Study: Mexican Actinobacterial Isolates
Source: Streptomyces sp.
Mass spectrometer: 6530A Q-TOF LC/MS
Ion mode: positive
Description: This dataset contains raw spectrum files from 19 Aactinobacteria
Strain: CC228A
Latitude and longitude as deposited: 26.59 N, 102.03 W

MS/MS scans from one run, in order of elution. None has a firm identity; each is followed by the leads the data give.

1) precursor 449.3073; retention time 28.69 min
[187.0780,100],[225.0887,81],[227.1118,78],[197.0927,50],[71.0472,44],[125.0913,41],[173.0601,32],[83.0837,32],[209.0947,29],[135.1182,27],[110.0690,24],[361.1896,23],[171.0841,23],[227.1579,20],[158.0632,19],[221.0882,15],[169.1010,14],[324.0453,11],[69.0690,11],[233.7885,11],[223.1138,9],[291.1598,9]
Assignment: By mass alone: 135.1182 C10H15+, 83.0837 C6H11+, 69.0690 C5H9+.

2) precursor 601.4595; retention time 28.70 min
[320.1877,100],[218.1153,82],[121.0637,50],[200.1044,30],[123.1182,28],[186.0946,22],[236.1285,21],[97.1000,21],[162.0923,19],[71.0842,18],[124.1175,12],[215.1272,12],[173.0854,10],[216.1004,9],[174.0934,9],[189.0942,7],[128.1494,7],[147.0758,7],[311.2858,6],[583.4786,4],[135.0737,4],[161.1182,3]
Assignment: By mass alone: 123.1182 C9H15+, 97.1000 C7H13+, 71.0842 C5H11+.

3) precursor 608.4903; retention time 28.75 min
[138.0528,100],[126.0546,23] <C6H8NO2+>,[144.0639,14] <C6H10NO3+>,[81.0685,10] <C6H9+>,[89.0609,9],[186.0701,9],[96.0412,8],[205.1893,7],[84.0449,7] <C4H6NO+>,[83.0844,6] <C6H11+>,[168.0638,6],[98.0584,6] <C5H8NO+>,[56.0503,5] <C3H6N+>,[204.0853,5] <C8H14NO5+>,[58.0271,4],[83.0497,4]
Assignment: Ion formula probably C36H66NO6+.
Possible structures for C36H65NO6 [M+H]+ (probability): CCC1CCC2(C)C(C(C)CCCC(C)C)CCC2C1CCC1CCCC(OC2OC(CO)C(O)C(O)C2NC(C)=O)C1 (0.17); none of these (0.83)

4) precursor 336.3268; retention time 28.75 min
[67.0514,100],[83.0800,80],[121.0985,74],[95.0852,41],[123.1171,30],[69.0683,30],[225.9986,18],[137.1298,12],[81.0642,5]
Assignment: Ion formula probably C22H42NO+. Some main peaks are unassigned, so the spectrum may be mixed.

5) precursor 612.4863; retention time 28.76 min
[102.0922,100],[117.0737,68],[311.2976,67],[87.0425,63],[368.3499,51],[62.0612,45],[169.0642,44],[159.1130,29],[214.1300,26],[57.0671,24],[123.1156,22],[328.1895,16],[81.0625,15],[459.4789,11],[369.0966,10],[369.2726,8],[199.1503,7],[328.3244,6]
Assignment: By mass alone: 87.0425 C4H7O2+, 62.0612 C2H8NO+.

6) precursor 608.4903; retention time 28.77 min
[138.0535,100] <C7H8NO2+>,[144.0657,54] <C6H10NO3+>,[126.0545,42] <C6H8NO2+>,[84.0443,19] <C4H6NO+>,[96.0472,10],[186.0687,9],[139.0530,9] <C11H7+>,[168.0629,8],[57.0680,8] <C4H9+>,[109.0242,8],[204.0838,7],[97.0286,6] <C5H5O2+>,[81.0342,4] <C5H5O+>,[239.1716,3]
Assignment: Ion formula probably C36H66NO6+. This scan alone may not settle the call.
Possible structures for C36H65NO6 [M+H]+ (probability): CCC1CCC2(C)C(C(C)CCCC(C)C)CCC2C1CCC1CCCC(OC2OC(CO)C(O)C(O)C2NC(C)=O)C1 (0.11); none of these (0.89)

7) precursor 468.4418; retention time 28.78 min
[368.3534,100] <C23H46NO2+ (C6H12O lost)>,[62.0590,81] <C2H8NO+>,[102.0876,43],[311.2926,42] <C20H39O2+ (C9H19NO lost)>,[328.3185,37] <C20H42NO2+ (C9H16O lost)>,[85.0657,27] <C5H9O+>,[128.1022,24],[81.0643,12],[450.4323,10] <C29H56NO2+ (H2O lost)>,[97.0978,9],[412.3717,8],[184.1698,6] <C11H22NO+>,[84.0808,6] <C5H10N+>,[394.3633,5],[109.8485,4],[314.0031,3],[328.9338,3],[370.6806,3],[369.9709,3],[370.2154,3],[283.2758,2]
Assignment: Tentatively CCCCCCCCCCCCCCCCCC(=O)OCCN1C(C)(C)CC(O)CC1(C)C or a related isomer (C29H57NO3, [M+H]+).
Possible structures for C29H57NO3 [M+H]+ (probability): CCCCCCCCCCCCCCCCCC(=O)OCCN1C(C)(C)CC(O)CC1(C)C (0.43); none of these (0.57)

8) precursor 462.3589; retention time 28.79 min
[121.0647,100] <C8H9O+>,[206.1159,43] <C12H16NO2+>,[111.1166,33] <C8H15+>,[71.0839,11] <C5H11+>,[81.0655,9],[188.1006,9],[173.0842,9],[127.0469,8],[95.0802,6],[224.1239,5],[145.0473,4],[121.8914,3],[249.7657,2]
Assignment: Ion formula probably C28H48NO4+.

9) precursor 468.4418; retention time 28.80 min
[368.3551,100] <C23H46NO2+ (C6H12O lost)>,[311.2951,90] <C20H39O2+ (C9H19NO lost)>,[102.0917,72] <C5H12NO+>,[57.0708,52] <C4H9+>,[123.1200,23],[62.0573,22],[328.3214,14] <C20H42NO2+ (C9H16O lost)>,[368.9160,14],[125.1294,12],[97.0987,11],[85.9092,8],[205.1759,7],[312.1310,6],[312.8248,5],[311.7495,5],[84.0821,4] <C5H10N+>,[184.1571,3],[312.0999,3],[368.7769,3],[368.9735,2]
Assignment: Tentatively CCCCCCCCCCCCCCCCCC(=O)OCCN1C(C)(C)CC(O)CC1(C)C or a related isomer (C29H57NO3, [M+H]+). Likely class: Fatty Acyls.
Possible structures for C29H57NO3 [M+H]+ (probability): CCCCCCCCCCCCCCCCCC(=O)OCCN1C(C)(C)CC(O)CC1(C)C (0.43); none of these (0.57)

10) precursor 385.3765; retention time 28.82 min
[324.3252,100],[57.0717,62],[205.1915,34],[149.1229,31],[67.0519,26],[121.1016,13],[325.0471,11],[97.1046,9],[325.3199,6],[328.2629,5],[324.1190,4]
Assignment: By mass alone: 57.0717 C4H9+. Formula candidates: C23H49N2O2+ 0.22.

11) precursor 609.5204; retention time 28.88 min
[115.0875,100] <C5H11N2O+>,[70.0641,48] <C4H8N+>,[149.1300,17] <C6H17N2O2+>,[97.0295,11] <C5H5O2+>,[71.0494,9] <C4H7O+>,[115.9621,9],[116.0682,8],[113.0716,7] <C5H9N2O+>,[200.1008,7],[127.1026,7],[114.0552,6] <C5H8NO2+>,[81.0656,6],[97.0624,5],[338.2697,5] <C20H36NO3+>,[305.2426,5] <C15H33N2O4+>,[69.0331,4] <C4H5O+>,[128.0376,4],[186.0753,4],[109.1069,4],[369.3107,3],[324.2500,3],[95.0864,3]
Assignment: Ion formula probably C36H69N2O5+.
Possible structures for C36H68N2O5 [M+H]+ (probability): CCCCCCCCC=CCCCCCCCCCC(=O)OC(CCCC)CCCCCC(=O)NC(CCCN)C(=O)O (0.06); CCCCCCC=CCCCCCCCC(=O)OC(CCCCCCC)CCCCCCC(=O)NC(CCCN)C(=O)O (0.06); CCCCCC=CCCCCCCCC(=O)OC(CCCCCCCC)CCCCCCC(=O)NC(CCCN)C(=O)O (0.05); CCCC=CCCCCCCCC(=O)OC(CCCCCCCCC)CCCCCCCC(=O)NC(CCCN)C(=O)O (0.05); CCCCC=CCCCCCCCC(=O)OC(CCCCCCCC)CCCCCCCC(=O)NC(CCCN)C(=O)O (0.04); none of these (0.74)

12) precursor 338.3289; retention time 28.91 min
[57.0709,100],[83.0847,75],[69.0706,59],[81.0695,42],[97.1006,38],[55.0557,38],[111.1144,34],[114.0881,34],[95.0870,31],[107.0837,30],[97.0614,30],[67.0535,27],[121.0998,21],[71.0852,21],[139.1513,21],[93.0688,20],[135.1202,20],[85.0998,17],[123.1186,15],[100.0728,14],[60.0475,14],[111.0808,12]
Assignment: By mass alone: 123.1186 C9H15+, 97.1006 C7H13+, 95.0870 C7H11+, 85.0998 C6H13+, 83.0847 C6H11+, 71.0852 C5H11+, 69.0706 C5H9+, 57.0709 C4H9+, 55.0557 C4H7+.

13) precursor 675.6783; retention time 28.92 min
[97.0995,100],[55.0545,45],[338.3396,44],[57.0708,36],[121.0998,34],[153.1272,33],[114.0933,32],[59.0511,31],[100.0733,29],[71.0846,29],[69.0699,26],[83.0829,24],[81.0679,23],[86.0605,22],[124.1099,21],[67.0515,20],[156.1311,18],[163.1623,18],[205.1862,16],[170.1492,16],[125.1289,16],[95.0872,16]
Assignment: Formula candidates: C44H87N2O2+ 0.68. If C44H87N2O2+: assigned ions: 338.3396 C22H44NO+, 153.1272 C10H17O+, 121.0998 C9H13+, 114.0933 C6H12NO+, 97.0995 C7H13+, 95.0872 C7H11+, 86.0605 C4H8NO+, 71.0846 C5H11+, 69.0699 C5H9+, 59.0511 C3H7O+, 57.0708 C4H9+, 55.0545 C4H7+.

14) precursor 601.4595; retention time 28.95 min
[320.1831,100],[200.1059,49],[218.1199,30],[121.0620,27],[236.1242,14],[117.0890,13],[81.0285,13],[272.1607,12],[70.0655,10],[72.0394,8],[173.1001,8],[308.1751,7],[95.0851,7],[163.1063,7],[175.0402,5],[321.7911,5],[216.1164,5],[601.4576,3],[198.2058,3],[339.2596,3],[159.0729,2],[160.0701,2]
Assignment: By mass alone: 163.1063 C6H15N2O3+, 70.0655 C4H8N+.

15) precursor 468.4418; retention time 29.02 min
[368.3528,100] <C23H46NO2+ (C6H12O lost)>,[62.0596,51] <C2H8NO+>,[311.2992,50],[102.0896,37] <C5H12NO+>,[57.0694,21] <C4H9+>,[328.3248,14] <C20H42NO2+ (C9H16O lost)>,[123.1149,12],[84.0862,8],[62.9153,6],[85.0626,6],[312.2894,6] <C19H38NO2+ (C10H20O lost)>,[312.7180,5],[368.7537,3],[62.9660,3]
Assignment: Tentatively CCCCCCCCCCCCCCCCCC(=O)OCCN1C(C)(C)CC(O)CC1(C)C or a related isomer (C29H57NO3, [M+H]+). Likely class: Fatty Acyls.
Possible structures for C29H57NO3 [M+H]+ (probability): CCCCCCCCCCCCCCCCCC(=O)OCCN1C(C)(C)CC(O)CC1(C)C (0.44); none of these (0.56)

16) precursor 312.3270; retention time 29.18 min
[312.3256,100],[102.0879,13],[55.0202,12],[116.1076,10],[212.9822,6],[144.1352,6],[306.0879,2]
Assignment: Composition C20H42NO+; not identified further. This scan alone may not settle the call.

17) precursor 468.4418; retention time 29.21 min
[368.3557,100] <C23H46NO2+ (C6H12O lost)>,[311.2957,77] <C20H39O2+ (C9H19NO lost)>,[85.0670,26],[57.0711,14] <C4H9+>,[62.0606,10] <C2H8NO+>,[102.0919,10] <C5H12NO+>,[128.1014,8],[368.7081,7],[81.0708,5] <C6H9+>,[311.8956,5],[312.1227,4],[58.0632,3],[328.3103,2],[317.2107,2]
Assignment: Tentatively CCCCCCCCCCCCCCCCCC(=O)OCCN1C(C)(C)CC(O)CC1(C)C or a related isomer (C29H57NO3, [M+H]+).
Possible structures for C29H57NO3 [M+H]+ (probability): CCCCCCCCCCCCCCCCCC(=O)OCCN1C(C)(C)CC(O)CC1(C)C (0.43); none of these (0.57)

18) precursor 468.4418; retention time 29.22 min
[368.3475,100],[311.2928,72] <C20H39O2+ (C9H19NO lost)>,[328.3201,19] <C20H42NO2+ (C9H16O lost)>,[468.4365,16] <C29H58NO3+ precursor>,[84.0785,15],[123.1192,10],[62.0579,8],[102.0915,7] <C5H12NO+>,[85.0633,5] <C5H9O+>,[312.9955,5],[369.2085,4],[372.2740,3]
Assignment: Tentatively CCCCCCCCCCCCCCCCCC(=O)OCCN1C(C)(C)CC(O)CC1(C)C or a related isomer (C29H57NO3, [M+H]+). Likely class: Fatty Acyls.
Possible structures for C29H57NO3 [M+H]+ (probability): CCCCCCCCCCCCCCCCCC(=O)OCCN1C(C)(C)CC(O)CC1(C)C (0.44); none of these (0.56)

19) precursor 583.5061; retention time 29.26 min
[115.0859,100] <C5H11N2O+>,[70.0653,56] <C4H8N+>,[69.0687,17] <C5H9+>,[159.0749,17] <C6H11N2O3+>,[116.0713,13] <C5H10NO2+>,[97.0724,12],[305.2541,9],[131.0833,9] <C5H11N2O2+>,[323.2560,8],[277.2584,8],[97.0966,7],[135.1084,7],[324.2485,6],[141.0604,5],[357.2973,4],[71.0465,4],[359.2863,3],[226.2184,3]
Assignment: Tentatively CCCCCCCCCCCCCCC(=O)OC(CCCCCC)CCCCCCC(=O)NC(CCCN)C(=O)O or a related isomer (C34H66N2O5, [M+H]+). Likely class: Carboxylic acids and derivatives.
Possible structures for C34H66N2O5 [M+H]+ (probability): CCCCCCCCCCCCCCC(=O)OC(CCCCCC)CCCCCCC(=O)NC(CCCN)C(=O)O (0.15); CCCCCCCCCCCC(CC(=O)NC(CCCN)C(=O)O)OC(=O)CCCCCCCCCCCC(C)C (in silico) (0.05); none of these (0.80)

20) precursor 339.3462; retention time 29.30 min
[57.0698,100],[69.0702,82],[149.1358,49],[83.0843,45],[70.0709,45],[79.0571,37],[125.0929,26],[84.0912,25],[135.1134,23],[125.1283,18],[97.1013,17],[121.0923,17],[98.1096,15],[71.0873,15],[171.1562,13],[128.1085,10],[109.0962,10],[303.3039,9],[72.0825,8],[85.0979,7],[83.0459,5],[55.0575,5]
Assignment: By mass alone: 97.1013 C7H13+, 83.0843 C6H11+, 72.0825 C4H10N+, 71.0873 C5H11+, 69.0702 C5H9+, 57.0698 C4H9+.

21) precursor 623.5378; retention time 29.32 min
[115.0864,100] <C5H11N2O+>,[70.0656,42] <C4H8N+>,[116.0718,14] <C5H10NO2+>,[83.0840,7] <C6H11+>,[121.1037,7],[352.2747,5],[57.0693,5] <C4H9+>,[333.2908,5] <C21H37N2O+>,[67.0562,4],[71.0817,4],[340.2725,3],[151.1118,3],[236.2445,3],[295.2796,3],[123.1171,3],[350.2570,2],[113.0700,2],[69.0707,2]
Assignment: C37H71N2O5+; most likely C37H70N2O5 as [M+H]+. No structure assigned. Likely class: Carboxylic acids and derivatives.
Possible structures for C37H70N2O5 [M+H]+ (probability): CCCCCCC=CCCCCCCCCCC(=O)OC(CCCCCC)CCCCCCC(=O)NC(CCCN)C(=O)O (in silico) (0.09); CCCCCCCCC=CCCCCCCCC(=O)OC(CCCCCCCCCCC)CC(=O)NC(CCCN)C(=O)O (in silico) (0.04); none of these (0.87)

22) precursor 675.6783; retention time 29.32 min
[114.0923,100] <C6H12NO+>,[83.0856,92] <C6H11+>,[71.0868,82] <C5H11+>,[97.1014,78] <C7H13+>,[69.0694,70] <C5H9+>,[86.0567,44],[170.1512,41],[128.1063,37] <C7H14NO+>,[100.0706,36],[321.3187,35] <C22H41O+>,[67.0553,32] <C5H7+>,[219.2142,27],[121.0991,23] <C4H13N2O2+>,[109.0953,22],[85.0966,21],[69.0331,21] <C4H5O+>,[338.3390,20] <C22H44NO+>,[107.0844,17] <C8H11+>,[57.0707,16] <C4H9+>,[139.1073,13],[247.2547,13],[278.2794,12]
Assignment: Composition C44H87N2O2+; not identified further. This scan alone may not settle the call.
